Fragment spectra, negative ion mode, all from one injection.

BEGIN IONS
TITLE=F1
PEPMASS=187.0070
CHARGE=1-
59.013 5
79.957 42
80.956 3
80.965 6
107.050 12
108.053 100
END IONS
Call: Ion formula C7H7O4S-; adduct and structure open. Some main peaks are unassigned, so the spectrum may be mixed. Observed at 1.2 min. Energy setting: 35.

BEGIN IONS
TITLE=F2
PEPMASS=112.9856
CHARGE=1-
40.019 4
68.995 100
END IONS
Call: Tentatively Trifluoroacetic acid, O=C(O)C(F)(F)F or a related isomer (C2HF3O2, [M-H]-). Likely class: Carboxylic acids and derivatives. Estimated probability 0.52. Observed at 1.2 min. Energy setting: 35.
Candidates for C2HF3O2 [M-H]-, with the chance of each: Trifluoroacetic acid, O=C(O)C(F)(F)F: 0.49; other: 0.51
Fragment ions: 68.995 CF3-

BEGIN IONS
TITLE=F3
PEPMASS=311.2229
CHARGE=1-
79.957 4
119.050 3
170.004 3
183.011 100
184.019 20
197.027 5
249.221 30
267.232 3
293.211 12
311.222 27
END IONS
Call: Ion formula C18H31O4-; adduct and structure open. The spectrum may be mixed. Observed at 1.2 min. Energy setting: 35.

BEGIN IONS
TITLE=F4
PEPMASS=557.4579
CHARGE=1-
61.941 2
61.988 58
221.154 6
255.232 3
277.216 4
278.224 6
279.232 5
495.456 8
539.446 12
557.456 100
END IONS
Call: Tentative composition C36H61O4-. Observed at 1.2 min. Energy setting: 35.

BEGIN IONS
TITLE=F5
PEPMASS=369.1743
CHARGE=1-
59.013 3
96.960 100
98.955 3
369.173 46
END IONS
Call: Tentatively epiandrosterone sulfate, CC12CCC3C(CCC4CC(OS(=O)(=O)O)CCC43C)C1CCC2=O (C19H30O5S, [M-H]-). Estimated probability 0.63. Observed at 1.2 min. Energy setting: 35.
Candidates for C19H30O5S [M-H]-, with the chance of each: epiandrosterone sulfate, CC12CCC3C(CCC4CC(OS(=O)(=O)O)CCC43C)C1CCC2=O: 0.63; 4-androsten-3beta,17beta-diol 17-sulfate, CC12CCC(O)C=C1CCC1C2CCC2(C)C(OS(=O)(=O)O)CCC12: 0.08; CC12CCCCC1=CCC1C2CCC2(C(O)OS(=O)(=O)O)CCCC12: 0.07; other: 0.22
Fragment ions: 96.960 HO4S-; 369.173 precursor

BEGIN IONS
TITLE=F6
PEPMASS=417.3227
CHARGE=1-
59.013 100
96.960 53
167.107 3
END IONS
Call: Tentative composition C23H45O6-. Estimated probability 0.51. Observed at 1.3 min. Energy setting: 35.
Fragment ions: 59.013 C2H3O2-

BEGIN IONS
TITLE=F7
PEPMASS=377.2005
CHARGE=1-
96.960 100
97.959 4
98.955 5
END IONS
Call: Tentatively 12-sulfooxyoctadec-9-enoic acid, CCCCCCC(CC=CCCCCCCCC(=O)O)OS(=O)(=O)O or a related isomer (C18H34O6S, [M-H]-). Estimated probability 0.54. Observed at 1.3 min. Energy setting: 35.
Candidates for C18H34O6S [M-H]-, with the chance of each: 12-sulfooxyoctadec-9-enoic acid, CCCCCCC(CC=CCCCCCCCC(=O)O)OS(=O)(=O)O: 0.54; sulfo (Z,12R)-12-hydroxyoctadec-9-enoate, CCCCCCC(O)CC=CCCCCCCCC(=O)OS(=O)(=O)O: 0.08; other: 0.38
Fragment ions: 96.960 HO4S-

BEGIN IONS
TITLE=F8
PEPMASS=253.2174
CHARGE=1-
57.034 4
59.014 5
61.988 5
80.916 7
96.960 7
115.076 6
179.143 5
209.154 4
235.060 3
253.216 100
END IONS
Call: Tentative composition C16H29O2-. Observed at 1.3 min. Energy setting: 35.

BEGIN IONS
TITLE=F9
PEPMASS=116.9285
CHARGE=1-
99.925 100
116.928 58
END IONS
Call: Reads as inorganic or metal-containing ion. This scan alone may not settle the call. Estimated probability 0.78. Observed at 1.3 min. Energy setting: 35.

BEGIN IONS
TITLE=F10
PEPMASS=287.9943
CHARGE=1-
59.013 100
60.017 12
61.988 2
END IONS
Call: Low-mass fragments fit 59.013 C2H3O2-. Ranked ion formulas (unconfirmed): C8H8N3O5P2-, score 0.43. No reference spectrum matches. Observed at 1.3 min. Energy setting: 35.

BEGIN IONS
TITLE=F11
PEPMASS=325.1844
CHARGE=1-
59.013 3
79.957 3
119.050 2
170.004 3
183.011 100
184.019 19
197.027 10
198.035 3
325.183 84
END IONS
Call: Tentatively 4-dodecan-6-ylbenzenesulfonic acid, CCCCCCC(CCCCC)c1ccc(S(=O)(=O)O)cc1 or a related isomer (C18H30O3S, [M-H]-). Estimated probability 0.52. Observed at 1.3 min. Energy setting: 35.
Candidates for C18H30O3S [M-H]-, with the chance of each: 4-dodecan-3-ylbenzenesulfonic acid, CCCCCCCCCC(CC)c1ccc(S(=O)(=O)O)cc1: 0.30; 4-dodecan-2-ylbenzenesulfonic acid, CCCCCCCCCCC(C)c1ccc(S(=O)(=O)O)cc1: 0.09; 4-dodecan-6-ylbenzenesulfonic acid, CCCCCCC(CCCCC)c1ccc(S(=O)(=O)O)cc1: 0.03; 4-(4,6,8-trimethylnonan-3-yl)benzenesulfonic acid, CCC(c1ccc(S(=O)(=O)O)cc1)C(C)CC(C)CC(C)C: 0.03; other: 0.55
Fragment ions: 183.011 C8H7O3S-; 184.019 C8H8O3S-•; 197.027 C9H9O3S-; 325.183 precursor

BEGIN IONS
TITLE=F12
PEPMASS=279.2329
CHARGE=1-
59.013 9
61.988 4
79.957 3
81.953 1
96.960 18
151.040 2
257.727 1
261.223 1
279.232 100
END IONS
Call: Ion formula C18H31O2-; adduct and structure open. Observed at 1.3 min. Energy setting: 35.

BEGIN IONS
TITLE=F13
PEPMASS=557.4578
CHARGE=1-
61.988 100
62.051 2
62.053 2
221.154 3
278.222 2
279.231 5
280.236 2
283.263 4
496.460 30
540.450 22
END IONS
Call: Tentative composition C36H61O4-. Some main peaks are unassigned, so the spectrum may be mixed. Observed at 1.3 min. Energy setting: 35.

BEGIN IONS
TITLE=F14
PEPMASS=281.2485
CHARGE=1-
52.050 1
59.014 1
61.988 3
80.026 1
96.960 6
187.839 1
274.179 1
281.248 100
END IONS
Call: Tentative composition C18H33O2-. Observed at 1.3 min. Energy setting: 35.

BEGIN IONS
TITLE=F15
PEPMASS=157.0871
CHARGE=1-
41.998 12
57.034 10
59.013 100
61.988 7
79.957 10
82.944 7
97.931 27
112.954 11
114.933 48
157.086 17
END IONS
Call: C8H13O3-; most likely C8H14O3 as [M-H]-. No structure assigned. Observed at 1.3 min. Energy setting: 35.

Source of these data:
Species: Homo sapiens
Instrument: Thermo Orbitrap Fusion Lumos Tribrid
Treatment: CD19 CAR T cell therapy
Clinical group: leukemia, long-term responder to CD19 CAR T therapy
Method: HILIC negative
Material: bone marrow serum
Time: day 28 after CAR T infusion
Run details: sample source: Bone marrow serum
Project: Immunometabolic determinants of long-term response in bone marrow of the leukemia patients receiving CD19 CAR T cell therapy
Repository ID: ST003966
